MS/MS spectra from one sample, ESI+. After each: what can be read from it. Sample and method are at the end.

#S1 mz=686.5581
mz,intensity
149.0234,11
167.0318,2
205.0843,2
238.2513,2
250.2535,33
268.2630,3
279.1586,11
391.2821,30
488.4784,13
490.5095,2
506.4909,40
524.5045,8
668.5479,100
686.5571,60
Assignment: Tentatively the lipid HexCer 33:1;O2 (C39H75NO8, [M+H]+). It comes off at 5.9 min.
Peak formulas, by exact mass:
- m/z 686.5571 precursor
- m/z 668.5479 C39H74NO7+ loss of H2O
- m/z 524.5045 C33H66NO3+ loss of C6H10O5
- m/z 506.4909 C33H64NO2+ loss of C6H12O6
- m/z 279.1586 C16H23O4+
- m/z 250.2535 C17H32N+
- m/z 149.0234 C8H5O3+

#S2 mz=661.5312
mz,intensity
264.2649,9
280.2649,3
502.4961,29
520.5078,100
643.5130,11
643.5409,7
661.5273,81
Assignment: Likely the lipid PE-Cer 34:1;O2 (C36H73N2O6P, [M+H]+). It comes off at 5.9 min.
Peak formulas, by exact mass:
- m/z 661.5273 precursor
- m/z 520.5078 C34H66NO2+ loss of C2H8NO4P
- m/z 502.4961 C34H64NO+ loss of C2H10NO5P

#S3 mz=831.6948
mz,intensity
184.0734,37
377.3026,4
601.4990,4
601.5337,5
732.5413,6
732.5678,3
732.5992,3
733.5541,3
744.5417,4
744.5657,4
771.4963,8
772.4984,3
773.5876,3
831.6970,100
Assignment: Likely the lipid SM 42:1;O3 (C47H95N2O7P, [M+H]+). It comes off at 6.0 min.
Peak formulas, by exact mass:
- m/z 831.6970 precursor
- m/z 601.5337 C36H74O4P+
- m/z 601.4990 C35H70O5P+
- m/z 184.0734 C5H15NO4P+

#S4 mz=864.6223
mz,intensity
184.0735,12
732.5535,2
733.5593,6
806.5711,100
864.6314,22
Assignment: Tentative composition C46H88NO13+. The selected precursor is its M+2 isotope peak. It comes off at 6.0 min.

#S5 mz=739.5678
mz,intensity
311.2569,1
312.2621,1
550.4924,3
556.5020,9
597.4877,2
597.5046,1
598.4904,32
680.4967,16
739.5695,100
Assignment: Tentative composition C40H81N2NaO6P+. It comes off at 6.0 min.

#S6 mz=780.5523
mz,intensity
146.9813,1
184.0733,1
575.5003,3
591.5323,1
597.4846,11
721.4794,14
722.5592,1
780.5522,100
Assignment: Tentative composition C42H80NNaO8P+. A better scan would help confirm this. It comes off at 6.1 min.
Peak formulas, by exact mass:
- m/z 780.5522 precursor
- m/z 721.4794 C39H71NaO8P+ loss of C3H9N
- m/z 146.9813 C2H5NaO4P+

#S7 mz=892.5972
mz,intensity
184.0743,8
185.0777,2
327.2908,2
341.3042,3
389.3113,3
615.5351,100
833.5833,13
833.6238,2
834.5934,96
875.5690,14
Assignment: Likely the lipid PI 37:3 (C46H83O13P, [M+NH4]+). It comes off at 6.2 min.
Peak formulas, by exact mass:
- m/z 875.5690 C46H84O13P+ loss of NH3
- m/z 615.5351 C40H71O4+
- m/z 184.0743 C5H15NO4P+

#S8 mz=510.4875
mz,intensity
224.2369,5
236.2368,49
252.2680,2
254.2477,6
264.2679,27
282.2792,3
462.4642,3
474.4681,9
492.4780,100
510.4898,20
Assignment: Tentatively the lipid Cer 32:1;O2 (C32H63NO3, [M+H]+). It comes off at 6.2 min.
Peak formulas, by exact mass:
- m/z 510.4898 precursor
- m/z 492.4780 C32H62NO2+ loss of H2O
- m/z 474.4681 C32H60NO+ loss of 2 H2O
- m/z 264.2679 C18H34N+
- m/z 254.2477 C16H32NO+
- m/z 236.2368 C16H30N+
- m/z 224.2369 C15H30N+

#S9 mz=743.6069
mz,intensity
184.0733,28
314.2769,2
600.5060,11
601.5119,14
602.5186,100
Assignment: Tentative formulas, best first: C42H84N2O6P+, score 0.28. It comes off at 6.4 min.

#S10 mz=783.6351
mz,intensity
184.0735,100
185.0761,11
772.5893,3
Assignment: C45H88N2O6P+; most likely C45H87N2O6P as [M+H]+. No structure assigned. Likely class: Sphingolipids. It comes off at 6.4 min.
Peak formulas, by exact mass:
- m/z 184.0735 C5H15NO4P+

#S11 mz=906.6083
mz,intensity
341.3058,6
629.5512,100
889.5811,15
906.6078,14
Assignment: Tentatively the lipid PI 38:3 (C47H85O13P, [M+NH4]+). It comes off at 6.4 min.
Peak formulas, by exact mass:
- m/z 906.6078 precursor
- m/z 889.5811 C47H86O13P+ loss of NH3
- m/z 629.5512 C41H73O4+
- m/z 341.3058 C21H41O3+

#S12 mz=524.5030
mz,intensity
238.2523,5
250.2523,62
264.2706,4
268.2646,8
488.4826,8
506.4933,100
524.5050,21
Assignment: Tentatively the lipid Cer 33:1;O2 (C33H65NO3, [M+H]+). It comes off at 6.6 min.
Peak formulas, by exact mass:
- m/z 524.5050 precursor
- m/z 506.4933 C33H64NO2+ loss of H2O
- m/z 488.4826 C33H62NO+ loss of 2 H2O
- m/z 268.2646 C17H34NO+
- m/z 250.2523 C17H32N+
- m/z 238.2523 C16H32N+

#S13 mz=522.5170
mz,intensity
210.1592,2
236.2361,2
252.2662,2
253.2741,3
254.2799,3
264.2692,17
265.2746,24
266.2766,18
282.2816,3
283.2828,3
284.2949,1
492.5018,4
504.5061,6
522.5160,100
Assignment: Tentative composition C34H66NO2+. The selected precursor is its M+2 isotope peak. It comes off at 6.9 min.

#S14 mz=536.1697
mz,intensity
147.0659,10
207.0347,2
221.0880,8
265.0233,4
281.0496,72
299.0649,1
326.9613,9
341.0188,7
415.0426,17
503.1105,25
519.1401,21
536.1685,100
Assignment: Likely siloxane background ion. It comes off at 6.9 min.

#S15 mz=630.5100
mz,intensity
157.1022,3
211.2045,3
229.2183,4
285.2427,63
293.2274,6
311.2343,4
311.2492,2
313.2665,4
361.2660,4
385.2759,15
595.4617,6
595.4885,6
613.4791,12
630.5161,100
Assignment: No confident match or formula. It comes off at 6.9 min.

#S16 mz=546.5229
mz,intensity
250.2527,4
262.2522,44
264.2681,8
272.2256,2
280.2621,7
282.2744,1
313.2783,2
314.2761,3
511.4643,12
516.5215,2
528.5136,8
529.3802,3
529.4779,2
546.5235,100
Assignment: Tentatively the lipid Cer 36:2;O2 (C36H69NO3, [M+H-H2O]+). It comes off at 7.0 min.
Peak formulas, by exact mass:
- m/z 546.5235 precursor
- m/z 528.5136 C36H66NO+ loss of H2O
- m/z 280.2621 C18H34NO+
- m/z 264.2681 C18H34N+
- m/z 262.2522 C18H32N+
- m/z 250.2527 C17H32N+

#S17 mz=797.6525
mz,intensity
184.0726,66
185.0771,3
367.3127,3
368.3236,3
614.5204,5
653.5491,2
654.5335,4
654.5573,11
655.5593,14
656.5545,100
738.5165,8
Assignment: Tentative composition C46H90N2O6P+. It comes off at 7.1 min.
Peak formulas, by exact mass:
- m/z 654.5573 C39H77NO4P+ loss of C7H13NO2
- m/z 184.0726 C5H15NO4P+

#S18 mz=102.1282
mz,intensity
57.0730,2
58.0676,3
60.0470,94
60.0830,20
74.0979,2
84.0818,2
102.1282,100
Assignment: Tentative composition C6H16N+. It comes off at 7.1 min.

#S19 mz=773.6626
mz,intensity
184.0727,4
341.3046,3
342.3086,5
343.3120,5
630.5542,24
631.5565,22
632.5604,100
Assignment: Tentative composition C44H89N2O8+. This ion alone may not settle the call. It comes off at 7.3 min.
Peak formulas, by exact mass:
- m/z 343.3120 C23H39N2+

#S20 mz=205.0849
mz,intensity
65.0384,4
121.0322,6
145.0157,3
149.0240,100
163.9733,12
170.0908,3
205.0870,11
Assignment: [M+H-H2O]+ of C12H14O4; probably Monobutyl phthalate, CCCCOC(=O)c1ccccc1C(=O)O or a near isomer. Likely class: Benzene and substituted derivatives. It comes off at 7.3 min.
Peak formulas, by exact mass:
- m/z 205.0870 precursor
- m/z 149.0240 C8H5O3+ loss of C4H8
Ranked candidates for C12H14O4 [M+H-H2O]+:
- Monobutyl phthalate, CCCCOC(=O)c1ccccc1C(=O)O 0.39
- other 0.61

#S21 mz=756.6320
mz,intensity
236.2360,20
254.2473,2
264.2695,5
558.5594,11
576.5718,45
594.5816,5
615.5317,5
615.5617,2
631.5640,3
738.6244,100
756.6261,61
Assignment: Precursor loses H2O to 738.6244, C6H12O6 to 576.5718. It comes off at 7.4 min.

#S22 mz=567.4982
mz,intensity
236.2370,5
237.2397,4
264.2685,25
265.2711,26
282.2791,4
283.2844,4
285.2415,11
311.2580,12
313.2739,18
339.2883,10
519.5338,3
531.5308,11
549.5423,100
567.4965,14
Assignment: The ion is C35H67O5+. Some main peaks are unassigned, so the spectrum may be mixed. It comes off at 7.5 min.

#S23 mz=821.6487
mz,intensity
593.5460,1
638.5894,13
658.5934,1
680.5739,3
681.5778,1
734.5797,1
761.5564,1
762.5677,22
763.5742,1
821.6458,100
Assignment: The ion is C46H91N2NaO6P+. It comes off at 7.5 min.

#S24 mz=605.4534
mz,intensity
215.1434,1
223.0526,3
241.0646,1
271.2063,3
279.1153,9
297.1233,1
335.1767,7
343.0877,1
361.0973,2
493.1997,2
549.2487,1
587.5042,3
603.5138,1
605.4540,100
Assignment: Tentative composition C35H66KO5+. This ion alone may not settle the call. It comes off at 7.5 min.

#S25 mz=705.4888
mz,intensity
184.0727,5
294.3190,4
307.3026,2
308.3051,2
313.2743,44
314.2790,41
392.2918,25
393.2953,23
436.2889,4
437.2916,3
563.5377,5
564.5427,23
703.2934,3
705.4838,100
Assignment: Tentative composition C43H70KO5+. This ion alone may not settle the call. It comes off at 7.6 min.

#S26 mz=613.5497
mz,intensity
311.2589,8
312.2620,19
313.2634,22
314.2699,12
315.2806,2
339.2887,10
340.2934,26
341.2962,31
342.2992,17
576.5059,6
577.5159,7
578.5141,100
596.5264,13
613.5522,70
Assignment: Tentative composition C36H73N2O5+. This ion alone may not settle the call. It comes off at 7.6 min.
Peak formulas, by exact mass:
- m/z 613.5522 precursor
- m/z 596.5264 C36H70NO5+ loss of NH3
- m/z 578.5141 C36H68NO4+ loss of H2O + NH3
- m/z 342.2992 C20H40NO3+
- m/z 339.2887 C21H39O3+
- m/z 314.2699 C18H36NO3+
- m/z 313.2634 C21H33N2+
- m/z 311.2589 C19H35O3+

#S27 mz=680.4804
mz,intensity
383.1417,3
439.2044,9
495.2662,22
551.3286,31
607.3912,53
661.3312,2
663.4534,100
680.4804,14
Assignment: [M+NH4]+ of C42H63O4P, probably Tris(2,4-di-tert-butylphenyl)phosphate, CC(C)(C)c1ccc(OP(=O)(Oc2ccc(C(C)(C)C)cc2C(C)(C)C)Oc2ccc(C(C)(C)C)cc2C(C)(C)C)c(C(C)(C)C)c1. Likely class: Organic phosphoric acids and derivatives. It comes off at 7.6 min.
Peak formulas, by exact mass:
- m/z 680.4804 precursor
- m/z 663.4534 C42H64O4P+ loss of NH3
- m/z 607.3912 C38H56O4P+ loss of C4H11N
- m/z 551.3286 C34H48O4P+ loss of C8H19N
- m/z 495.2662 C30H40O4P+ loss of C12H27N
- m/z 439.2044 C26H32O4P+
Ranked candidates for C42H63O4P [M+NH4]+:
- Tris(2,4-di-tert-butylphenyl)phosphate, CC(C)(C)c1ccc(OP(=O)(Oc2ccc(C(C)(C)C)cc2C(C)(C)C)Oc2ccc(C(C)(C)C)cc2C(C)(C)C)c(C(C)(C)C)c1 0.73
- tris(3,5-ditert-butylphenyl) phosphate, CC(C)(C)c1cc(OP(=O)(Oc2cc(C(C)(C)C)cc(C(C)(C)C)c2)Oc2cc(C(C)(C)C)cc(C(C)(C)C)c2)cc(C(C)(C)C)c1 0.04
- other 0.23

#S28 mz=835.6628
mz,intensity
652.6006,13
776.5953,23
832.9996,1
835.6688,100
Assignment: Likely the lipid SM 42:2;O2 (C47H93N2O6P, [M+Na]+). It comes off at 7.6 min.
Peak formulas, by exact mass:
- m/z 835.6688 precursor
- m/z 776.5953 C44H84NNaO6P+ loss of C3H9N

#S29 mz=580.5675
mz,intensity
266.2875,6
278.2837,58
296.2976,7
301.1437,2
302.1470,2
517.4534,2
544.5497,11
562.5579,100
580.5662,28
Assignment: Tentatively the lipid Cer 37:1;O2 (C37H73NO3, [M+H]+). It comes off at 7.6 min.
Peak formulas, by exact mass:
- m/z 580.5662 precursor
- m/z 562.5579 C37H72NO2+ loss of H2O
- m/z 278.2837 C19H36N+

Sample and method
Source: Homo sapiens
Study design: Lipidomics of HuH-7_Lok liver cell lines with stable overexpression or shRNA knockdown of NAFLD-associated genes such as PNPLA3, GCKR, PPP1R3B and TM6SF2. All cells were loaded with oleate-BSA before collection. The design compares modified lines with vector or non-targeting controls.
Medium: delipidated serum DMEM
Strain: HuH-7_Lok
Treatment: BSA-oleate
Dose: 200 µM oleate for 24 h
Material: HuH-7_Lok liver cell line cells
Genotype: PPP1R3B knockdown (shRNA)
Data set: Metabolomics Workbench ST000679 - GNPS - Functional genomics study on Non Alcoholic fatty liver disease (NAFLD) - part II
